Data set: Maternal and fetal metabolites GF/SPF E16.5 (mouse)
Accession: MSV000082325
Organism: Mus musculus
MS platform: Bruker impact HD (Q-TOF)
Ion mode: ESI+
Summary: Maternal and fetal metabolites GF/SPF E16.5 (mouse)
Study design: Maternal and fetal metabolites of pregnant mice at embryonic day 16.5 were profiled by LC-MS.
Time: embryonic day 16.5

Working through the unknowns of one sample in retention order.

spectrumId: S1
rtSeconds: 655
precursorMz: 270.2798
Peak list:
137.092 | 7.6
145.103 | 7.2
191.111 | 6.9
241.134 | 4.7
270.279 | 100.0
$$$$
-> Tentative composition C17H36NO+.

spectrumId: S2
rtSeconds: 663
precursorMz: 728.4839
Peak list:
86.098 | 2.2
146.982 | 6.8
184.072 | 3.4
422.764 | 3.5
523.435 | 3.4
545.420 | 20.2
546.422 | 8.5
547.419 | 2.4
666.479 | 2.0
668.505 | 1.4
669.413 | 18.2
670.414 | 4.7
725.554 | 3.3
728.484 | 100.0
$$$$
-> Likely the lipid PC 29:1;O (C37H72NO9P, [M+Na]+). Estimated probability 0.82.
Peak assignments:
  146.982 C2H5NaO4P+
  669.413 C34H63NaO9P+ (loss of C3H9N)
  728.484 C37H72NNaO9P+ (precursor)

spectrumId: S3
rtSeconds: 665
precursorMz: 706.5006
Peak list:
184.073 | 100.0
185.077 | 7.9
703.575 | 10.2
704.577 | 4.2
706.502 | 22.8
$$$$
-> Likely the lipid PC 29:1;O (C37H72NO9P, [M+H]+). This ion alone may not settle the call. Estimated probability 0.76.
Peak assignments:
  184.073 C5H15NO4P+
  706.502 C37H73NO9P+ (precursor)

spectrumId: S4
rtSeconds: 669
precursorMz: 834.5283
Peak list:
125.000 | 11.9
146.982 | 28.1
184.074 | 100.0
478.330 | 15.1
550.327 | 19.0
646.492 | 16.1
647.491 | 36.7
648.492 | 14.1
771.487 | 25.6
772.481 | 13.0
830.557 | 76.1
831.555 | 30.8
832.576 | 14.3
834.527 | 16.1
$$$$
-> Tentative composition C44H78NNaO10P+. This ion alone may not settle the call. Estimated probability 0.64.
Peak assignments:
  146.982 C2H5NaO4P+
  834.527 C44H78NNaO10P+ (precursor)

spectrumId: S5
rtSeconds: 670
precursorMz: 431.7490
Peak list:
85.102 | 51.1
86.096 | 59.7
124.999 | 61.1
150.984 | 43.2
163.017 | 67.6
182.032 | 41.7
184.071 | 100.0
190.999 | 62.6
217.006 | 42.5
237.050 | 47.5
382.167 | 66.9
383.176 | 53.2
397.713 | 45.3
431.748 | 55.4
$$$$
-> Fragments with one fitting formula: 86.096 C5H12N+. No confident formula. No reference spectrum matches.

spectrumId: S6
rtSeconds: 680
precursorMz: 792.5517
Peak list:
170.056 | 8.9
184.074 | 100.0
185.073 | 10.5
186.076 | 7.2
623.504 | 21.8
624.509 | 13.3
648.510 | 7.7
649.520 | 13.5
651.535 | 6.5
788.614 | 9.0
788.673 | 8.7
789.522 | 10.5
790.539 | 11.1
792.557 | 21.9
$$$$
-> Tentative composition C45H79NO8P+. Estimated probability 0.64.
Peak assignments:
  184.074 C5H15NO4P+
  648.510 C39H71NO4P+ (loss of C6H8O4)
  651.535 C43H71O4+ (loss of C2H8NO4P)
  792.557 C45H79NO8P+ (precursor)

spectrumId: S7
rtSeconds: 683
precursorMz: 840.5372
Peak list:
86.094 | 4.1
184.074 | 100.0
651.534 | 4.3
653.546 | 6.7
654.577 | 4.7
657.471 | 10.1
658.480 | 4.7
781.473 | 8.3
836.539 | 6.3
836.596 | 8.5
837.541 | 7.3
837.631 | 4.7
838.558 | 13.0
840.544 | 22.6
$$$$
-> Tentative composition C43H80NNaO11P+. Class: Glycerophospholipids. Estimated probability 0.58.
Peak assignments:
  654.577 C41H77NNaO3+ (loss of C2H3O8P)
  840.544 C43H80NNaO11P+ (precursor)

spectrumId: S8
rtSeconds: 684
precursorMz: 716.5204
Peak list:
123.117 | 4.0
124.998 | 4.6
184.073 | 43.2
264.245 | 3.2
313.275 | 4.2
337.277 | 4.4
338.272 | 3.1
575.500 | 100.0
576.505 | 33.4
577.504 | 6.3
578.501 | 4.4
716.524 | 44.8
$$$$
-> Tentative composition C39H75NO8P+.

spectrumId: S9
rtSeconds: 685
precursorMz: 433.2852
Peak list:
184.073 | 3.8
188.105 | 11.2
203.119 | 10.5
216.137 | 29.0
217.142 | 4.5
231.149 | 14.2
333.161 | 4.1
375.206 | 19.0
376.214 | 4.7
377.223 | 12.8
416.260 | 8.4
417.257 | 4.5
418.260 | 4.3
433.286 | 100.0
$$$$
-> Ion formula C28H37N2O2+; adduct and structure open. Class: Quinolines and derivatives. Estimated probability 0.95.
Peak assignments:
  203.119 C12H15N2O+
  231.149 C14H19N2O+
  333.161 C21H21N2O2+ (loss of C7H16)
  375.206 C24H27N2O2+ (loss of C4H10)
  376.214 C24H28N2O2+•
  377.223 C24H29N2O2+ (loss of C4H8)
  416.260 C28H34NO2+ (loss of NH3)
  418.260 C27H34N2O2+•
  433.286 C28H37N2O2+ (precursor)

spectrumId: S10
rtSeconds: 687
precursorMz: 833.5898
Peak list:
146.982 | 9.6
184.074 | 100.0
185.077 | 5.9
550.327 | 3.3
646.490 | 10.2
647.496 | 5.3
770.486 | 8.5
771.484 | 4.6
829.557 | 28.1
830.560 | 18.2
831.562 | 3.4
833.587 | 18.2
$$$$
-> Tentative composition C48H83NO8P+. What was isolated is the M+1 isotope of that ion.

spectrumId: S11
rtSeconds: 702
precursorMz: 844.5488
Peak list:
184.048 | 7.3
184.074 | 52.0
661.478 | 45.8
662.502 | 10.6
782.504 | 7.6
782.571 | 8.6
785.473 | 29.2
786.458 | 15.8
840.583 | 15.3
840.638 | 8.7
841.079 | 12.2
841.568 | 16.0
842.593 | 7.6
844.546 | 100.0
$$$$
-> Tentative composition C46H80NNaO9P+. Estimated probability 0.58.
Peak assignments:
  785.473 C43H71NaO9P+ (loss of C3H9N)
  844.546 C46H80NNaO9P+ (precursor)

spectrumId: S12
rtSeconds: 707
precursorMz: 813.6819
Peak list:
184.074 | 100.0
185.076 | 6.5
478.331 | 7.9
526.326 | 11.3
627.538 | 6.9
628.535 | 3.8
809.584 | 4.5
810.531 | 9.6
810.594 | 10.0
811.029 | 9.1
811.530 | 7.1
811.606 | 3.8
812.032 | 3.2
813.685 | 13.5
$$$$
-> C47H94N2O6P+; most likely C47H93N2O6P as [M+H]+. No structure assigned. A better scan would help confirm this. Estimated probability 0.79.
Peak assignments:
  184.074 C5H15NO4P+
  478.331 C24H49NO6P+
  813.685 C47H94N2O6P+ (precursor)

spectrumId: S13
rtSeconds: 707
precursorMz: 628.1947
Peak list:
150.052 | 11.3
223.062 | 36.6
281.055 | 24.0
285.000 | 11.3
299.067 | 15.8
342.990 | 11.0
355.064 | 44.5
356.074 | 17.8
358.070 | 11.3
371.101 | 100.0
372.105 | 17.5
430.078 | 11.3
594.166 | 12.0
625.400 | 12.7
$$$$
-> Likely siloxane background ion. A better scan would help confirm this. Estimated probability 0.93.

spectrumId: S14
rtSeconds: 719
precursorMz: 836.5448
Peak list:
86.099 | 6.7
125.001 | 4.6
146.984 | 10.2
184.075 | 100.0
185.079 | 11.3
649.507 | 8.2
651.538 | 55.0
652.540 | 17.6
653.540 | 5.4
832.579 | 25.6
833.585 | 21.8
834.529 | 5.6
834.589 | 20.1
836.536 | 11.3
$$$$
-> C46H79NO10P+; most likely C46H78NO10P as [M+H]+. No structure assigned.

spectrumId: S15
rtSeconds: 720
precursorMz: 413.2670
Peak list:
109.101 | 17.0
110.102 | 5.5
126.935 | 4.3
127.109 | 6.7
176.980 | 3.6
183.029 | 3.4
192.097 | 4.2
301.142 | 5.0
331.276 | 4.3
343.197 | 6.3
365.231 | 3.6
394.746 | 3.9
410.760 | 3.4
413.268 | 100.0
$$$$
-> Fragments with one fitting formula: 109.101 C8H13+. No confident formula. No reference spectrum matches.

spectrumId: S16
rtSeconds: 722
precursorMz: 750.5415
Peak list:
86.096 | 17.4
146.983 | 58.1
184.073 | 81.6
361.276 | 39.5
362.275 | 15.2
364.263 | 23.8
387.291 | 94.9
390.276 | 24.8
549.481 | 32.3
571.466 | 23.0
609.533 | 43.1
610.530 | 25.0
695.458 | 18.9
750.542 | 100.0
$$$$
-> Tentative composition C43H77NO7P+. Estimated probability 0.74.
Peak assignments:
  86.096 C5H12N+
  184.073 C5H15NO4P+
  361.276 C26H35N+•
  364.263 C25H34NO+
  387.291 C25H39O3+
  390.276 C20H41NO4P+
  610.530 C37H73NO3P+ (loss of C6H4O4)
  750.542 C43H77NO7P+ (precursor)

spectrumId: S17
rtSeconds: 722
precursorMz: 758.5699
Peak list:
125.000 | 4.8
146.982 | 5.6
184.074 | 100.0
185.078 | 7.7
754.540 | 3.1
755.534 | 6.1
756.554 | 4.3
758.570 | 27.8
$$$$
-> A weak lead: PC 34:2, C42H80NO8P, [M+H]+. The call may need more than this one scan. Estimated probability 0.52.
Peak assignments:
  125.000 C2H6O4P+
  184.074 C5H15NO4P+
  758.570 C42H81NO8P+ (precursor)

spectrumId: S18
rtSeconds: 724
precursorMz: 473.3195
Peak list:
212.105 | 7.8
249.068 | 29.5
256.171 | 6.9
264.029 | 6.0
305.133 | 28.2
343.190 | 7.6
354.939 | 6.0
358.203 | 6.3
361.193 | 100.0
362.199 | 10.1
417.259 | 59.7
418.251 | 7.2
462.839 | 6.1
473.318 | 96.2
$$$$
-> C29H46O3P+; most likely C29H45O3P as [M+H]+. No structure assigned. Class: Benzene and substituted derivatives. A better scan would help confirm this. Estimated probability 0.83.
Peak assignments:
  249.068 C13H14O3P+
  361.193 C21H30O3P+ (loss of C8H16)
  473.318 C29H46O3P+ (precursor)
Structure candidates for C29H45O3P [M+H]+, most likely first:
  CC(C)(C)c1ccc(OP(C)(=O)Oc2ccc(C(C)(C)C)cc2C(C)(C)C)c(C(C)(C)C)c1 (0.20)
  bis(2,4-ditert-butylphenyl) methyl phosphite, COP(Oc1ccc(C(C)(C)C)cc1C(C)(C)C)Oc1ccc(C(C)(C)C)cc1C(C)(C)C (0.11)
  Cc1cc(C(C)(C)C)c(OP(O)Oc2ccc(C(C)(C)C)cc2C(C)(C)C)c(C(C)(C)C)c1 (0.09)
  none of these (0.60)

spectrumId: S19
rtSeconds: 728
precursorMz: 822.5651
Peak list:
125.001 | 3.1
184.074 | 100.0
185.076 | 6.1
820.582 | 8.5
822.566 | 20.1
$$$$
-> Tentative composition C46H81NO9P+. This ion alone may not settle the call. Estimated probability 0.76.
Peak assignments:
  184.074 C5H15NO4P+
  822.566 C46H81NO9P+ (precursor)

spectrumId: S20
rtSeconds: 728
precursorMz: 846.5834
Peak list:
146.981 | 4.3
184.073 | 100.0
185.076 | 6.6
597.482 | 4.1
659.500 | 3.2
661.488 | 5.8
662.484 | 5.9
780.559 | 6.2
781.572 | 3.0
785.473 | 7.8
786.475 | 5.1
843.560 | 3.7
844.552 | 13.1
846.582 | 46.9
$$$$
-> C45H85NO11P+; most likely C45H84NO11P as [M+H]+. No structure assigned. A better scan would help confirm this. Estimated probability 0.76.
Peak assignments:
  184.073 C5H15NO4P+
  846.582 C45H85NO11P+ (precursor)

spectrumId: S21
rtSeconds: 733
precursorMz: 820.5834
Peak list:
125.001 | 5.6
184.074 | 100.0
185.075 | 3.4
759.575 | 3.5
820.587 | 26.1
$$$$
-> Ion formula C47H83NO8P+; adduct and structure open. Class: Glycerophospholipids. A better scan would help confirm this. Estimated probability 0.94.
Peak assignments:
  125.001 C2H6O4P+
  184.074 C5H15NO4P+
  820.587 C47H83NO8P+ (precursor)

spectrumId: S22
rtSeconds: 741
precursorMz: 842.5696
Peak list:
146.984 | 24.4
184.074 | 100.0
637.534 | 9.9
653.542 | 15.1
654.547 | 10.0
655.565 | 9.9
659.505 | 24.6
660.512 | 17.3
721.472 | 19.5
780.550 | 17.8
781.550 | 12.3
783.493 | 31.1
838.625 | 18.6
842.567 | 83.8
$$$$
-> Tentative composition C49H81NO8P+.

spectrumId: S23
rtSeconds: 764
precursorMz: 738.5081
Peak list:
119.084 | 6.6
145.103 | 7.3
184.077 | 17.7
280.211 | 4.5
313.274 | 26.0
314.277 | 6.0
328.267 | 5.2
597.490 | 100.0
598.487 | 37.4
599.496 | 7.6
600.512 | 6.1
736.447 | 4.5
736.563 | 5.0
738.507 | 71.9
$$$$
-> Ion formula C41H73NO8P+; adduct and structure open. Class: Glycerophospholipids. A better scan would help confirm this. Estimated probability 0.95.
Peak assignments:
  280.211 C13H30NO5+
  313.274 C19H37O3+
  597.490 C39H65O4+ (loss of C2H8NO4P)
  738.507 C41H73NO8P+ (precursor)

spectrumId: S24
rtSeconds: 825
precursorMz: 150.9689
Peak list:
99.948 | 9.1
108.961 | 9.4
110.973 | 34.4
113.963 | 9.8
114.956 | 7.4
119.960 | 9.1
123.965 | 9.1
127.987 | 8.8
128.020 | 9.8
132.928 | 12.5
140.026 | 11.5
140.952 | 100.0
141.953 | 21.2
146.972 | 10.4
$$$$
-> Tentative composition C3H6Cl2NaO+. Much of the strong signal is not assigned to this ion.

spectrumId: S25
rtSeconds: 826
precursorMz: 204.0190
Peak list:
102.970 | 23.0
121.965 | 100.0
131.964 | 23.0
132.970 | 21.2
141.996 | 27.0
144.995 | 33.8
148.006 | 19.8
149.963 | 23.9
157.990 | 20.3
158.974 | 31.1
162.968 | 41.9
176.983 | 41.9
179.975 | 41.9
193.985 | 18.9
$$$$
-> Likely inorganic or metal-containing ion. Estimated probability 0.65.

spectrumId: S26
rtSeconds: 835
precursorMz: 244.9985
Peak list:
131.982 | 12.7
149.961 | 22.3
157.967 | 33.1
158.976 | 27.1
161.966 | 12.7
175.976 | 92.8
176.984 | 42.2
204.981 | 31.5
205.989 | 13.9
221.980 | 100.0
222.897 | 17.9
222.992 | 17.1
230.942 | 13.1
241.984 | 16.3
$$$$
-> Likely inorganic or metal-containing ion. Estimated probability 0.65.

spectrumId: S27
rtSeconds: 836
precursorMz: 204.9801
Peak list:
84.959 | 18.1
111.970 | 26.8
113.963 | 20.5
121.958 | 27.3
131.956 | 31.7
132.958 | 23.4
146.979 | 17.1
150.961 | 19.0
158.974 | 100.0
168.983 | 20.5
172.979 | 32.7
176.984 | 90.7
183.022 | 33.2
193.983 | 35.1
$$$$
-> Likely inorganic or metal-containing ion. Estimated probability 0.65.

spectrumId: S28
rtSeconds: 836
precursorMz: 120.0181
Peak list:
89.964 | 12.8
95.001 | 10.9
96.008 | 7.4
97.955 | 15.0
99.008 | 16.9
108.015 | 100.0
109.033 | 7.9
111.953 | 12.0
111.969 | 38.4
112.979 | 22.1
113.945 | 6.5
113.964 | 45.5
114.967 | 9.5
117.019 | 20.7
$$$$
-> No confident formula. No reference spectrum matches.

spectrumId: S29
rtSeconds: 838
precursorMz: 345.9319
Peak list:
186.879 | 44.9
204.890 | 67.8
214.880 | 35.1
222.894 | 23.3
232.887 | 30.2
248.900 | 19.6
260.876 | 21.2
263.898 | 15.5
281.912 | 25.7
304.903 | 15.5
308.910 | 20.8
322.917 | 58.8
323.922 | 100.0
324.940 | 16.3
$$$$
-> Likely inorganic or metal-containing ion. Estimated probability 0.65.
